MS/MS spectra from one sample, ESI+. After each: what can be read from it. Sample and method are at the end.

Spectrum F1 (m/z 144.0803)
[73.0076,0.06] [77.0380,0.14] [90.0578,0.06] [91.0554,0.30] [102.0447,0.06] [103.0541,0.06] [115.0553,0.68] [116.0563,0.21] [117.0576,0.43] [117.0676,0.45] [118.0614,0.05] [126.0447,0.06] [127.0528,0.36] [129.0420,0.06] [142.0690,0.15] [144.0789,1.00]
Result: Precursor loses NH3 to 127.0528. Small ions: 103.0541 C8H7+, 77.0380 C6H5+. Elutes at 107 s.

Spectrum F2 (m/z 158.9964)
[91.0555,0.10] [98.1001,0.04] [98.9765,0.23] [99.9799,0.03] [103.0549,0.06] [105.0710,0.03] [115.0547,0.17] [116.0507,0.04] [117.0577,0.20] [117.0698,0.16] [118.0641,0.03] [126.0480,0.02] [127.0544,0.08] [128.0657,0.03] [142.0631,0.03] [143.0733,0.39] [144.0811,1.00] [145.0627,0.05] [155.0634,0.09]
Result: Precursor loses C2H4O2 to 98.9765. Elutes at 101 s.

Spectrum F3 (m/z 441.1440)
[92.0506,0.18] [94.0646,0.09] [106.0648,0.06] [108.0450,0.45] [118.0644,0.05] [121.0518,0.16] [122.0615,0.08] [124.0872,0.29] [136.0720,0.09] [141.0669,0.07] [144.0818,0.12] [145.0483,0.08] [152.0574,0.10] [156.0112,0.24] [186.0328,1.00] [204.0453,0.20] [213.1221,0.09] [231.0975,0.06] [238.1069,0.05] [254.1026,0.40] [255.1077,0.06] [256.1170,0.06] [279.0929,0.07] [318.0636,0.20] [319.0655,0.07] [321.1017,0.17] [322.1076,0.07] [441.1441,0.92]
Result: Main product ions: 318.0636 C12H16NO7S+, 254.1026 C12H16NO5+, 156.0112 C6H6NO2S+, 124.0872 C6H10N3+, 121.0518 C5H5N4+, 108.0450 C6H6NO+. [M+H]+ of C18H24N4O7S, probably Cc1cc(C)nc(NS(=O)(=O)c2ccc(NC3OC(CO)C(O)C(O)C3O)cc2)n1. Elutes at 107 s.
Structure candidates for C18H24N4O7S [M+H]+, most likely first: Cc1cc(C)nc(NS(=O)(=O)c2ccc(NC3OC(CO)C(O)C(O)C3O)cc2)n1, p=0.75; something else, p=0.25

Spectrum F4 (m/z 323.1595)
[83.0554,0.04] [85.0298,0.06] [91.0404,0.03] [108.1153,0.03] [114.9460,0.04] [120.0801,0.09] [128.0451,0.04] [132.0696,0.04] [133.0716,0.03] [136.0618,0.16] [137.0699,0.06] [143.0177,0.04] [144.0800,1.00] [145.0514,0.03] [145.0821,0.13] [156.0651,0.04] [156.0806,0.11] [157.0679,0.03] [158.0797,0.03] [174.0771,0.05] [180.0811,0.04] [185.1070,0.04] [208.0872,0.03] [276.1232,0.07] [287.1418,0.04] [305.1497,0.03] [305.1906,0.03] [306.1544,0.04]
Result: Small ions: 156.0806 C11H10N+, 144.0800 C10H10N+, 120.0801 C8H10N+. Elutes at 96 s.

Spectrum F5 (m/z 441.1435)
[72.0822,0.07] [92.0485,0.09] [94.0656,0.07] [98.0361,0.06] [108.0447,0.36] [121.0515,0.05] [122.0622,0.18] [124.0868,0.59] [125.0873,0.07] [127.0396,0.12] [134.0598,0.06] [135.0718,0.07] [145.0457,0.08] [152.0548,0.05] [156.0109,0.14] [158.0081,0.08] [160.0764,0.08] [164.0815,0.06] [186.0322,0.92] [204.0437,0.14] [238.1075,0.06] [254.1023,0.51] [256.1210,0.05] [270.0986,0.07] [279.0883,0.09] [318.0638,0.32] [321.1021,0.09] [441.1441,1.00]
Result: Fragment formulas: 318.0638 C12H16NO7S+, 254.1023 C12H16NO5+, 186.0322 C6H8N3O2S+, 156.0109 C6H6NO2S+, 124.0868 C6H10N3+, 108.0447 C6H6NO+. [M+H]+ of C18H24N4O7S, probably Cc1cc(C)nc(NS(=O)(=O)c2ccc(NC3OC(CO)C(O)C(O)C3O)cc2)n1. Elutes at 106 s.
Structure candidates for C18H24N4O7S [M+H]+, most likely first: Cc1cc(C)nc(NS(=O)(=O)c2ccc(NC3OC(CO)C(O)C(O)C3O)cc2)n1, p=0.76; something else, p=0.24

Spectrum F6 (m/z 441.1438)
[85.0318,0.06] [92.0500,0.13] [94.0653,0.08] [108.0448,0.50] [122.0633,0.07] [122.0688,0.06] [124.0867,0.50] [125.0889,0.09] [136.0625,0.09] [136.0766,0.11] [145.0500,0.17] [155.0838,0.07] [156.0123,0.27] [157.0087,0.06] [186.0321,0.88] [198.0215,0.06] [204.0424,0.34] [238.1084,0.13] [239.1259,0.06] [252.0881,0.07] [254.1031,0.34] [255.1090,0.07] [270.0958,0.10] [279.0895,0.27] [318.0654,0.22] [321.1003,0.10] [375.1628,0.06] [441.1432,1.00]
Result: Fragments: 186.0321 C6H8N3O2S+, 108.0448 C6H6NO+. [M+H]+ of C18H24N4O7S, probably Cc1cc(C)nc(NS(=O)(=O)c2ccc(NC3OC(CO)C(O)C(O)C3O)cc2)n1. Elutes at 104 s.
Structure candidates for C18H24N4O7S [M+H]+, most likely first: Cc1cc(C)nc(NS(=O)(=O)c2ccc(NC3OC(CO)C(O)C(O)C3O)cc2)n1, p=0.75; something else, p=0.25

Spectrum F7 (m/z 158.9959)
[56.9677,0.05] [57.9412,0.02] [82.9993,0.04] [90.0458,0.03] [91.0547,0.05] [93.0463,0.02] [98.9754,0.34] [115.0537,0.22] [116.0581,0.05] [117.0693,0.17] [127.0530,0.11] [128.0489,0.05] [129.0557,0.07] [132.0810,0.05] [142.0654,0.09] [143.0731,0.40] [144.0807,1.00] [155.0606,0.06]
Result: Likely inorganic or metal-containing ion. This scan alone may not settle the call. Elutes at 102 s.

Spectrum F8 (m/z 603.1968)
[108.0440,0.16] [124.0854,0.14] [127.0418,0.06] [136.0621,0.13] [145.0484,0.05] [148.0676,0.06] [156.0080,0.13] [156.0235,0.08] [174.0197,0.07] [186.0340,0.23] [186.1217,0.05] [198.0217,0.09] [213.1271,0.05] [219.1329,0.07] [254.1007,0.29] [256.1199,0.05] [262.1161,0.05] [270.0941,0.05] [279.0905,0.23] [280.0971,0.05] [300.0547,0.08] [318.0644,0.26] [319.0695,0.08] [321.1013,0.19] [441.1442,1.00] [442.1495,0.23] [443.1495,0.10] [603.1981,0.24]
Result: Precursor loses C6H10O5 to 441.1442, C12H20O10 to 279.0905. [M+H]+ of C24H34N4O12S; probably Cc1cc(C)nc(NS(=O)(=O)c2ccc(NC3OC(CO)C(OC4OC(CO)C(O)C(O)C4O)C(O)C3O)cc2)n1 or a near isomer. This scan alone may not settle the call. Elutes at 109 s.
Structure candidates for C24H34N4O12S [M+H]+, most likely first: Cc1cc(C)nc(NS(=O)(=O)c2ccc(NC3OC(CO)C(OC4OC(CO)C(O)C(O)C4O)C(O)C3O)cc2)n1, p=0.72; something else, p=0.28

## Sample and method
Acquired on: impact
Preparation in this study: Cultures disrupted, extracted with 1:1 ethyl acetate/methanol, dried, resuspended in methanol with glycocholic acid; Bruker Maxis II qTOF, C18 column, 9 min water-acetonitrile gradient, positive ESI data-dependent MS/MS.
Time: 72 h
Medium: Soothill artificial sputum medium
Run type: medium control
Setting: static 24-well plate, 37 C
Project: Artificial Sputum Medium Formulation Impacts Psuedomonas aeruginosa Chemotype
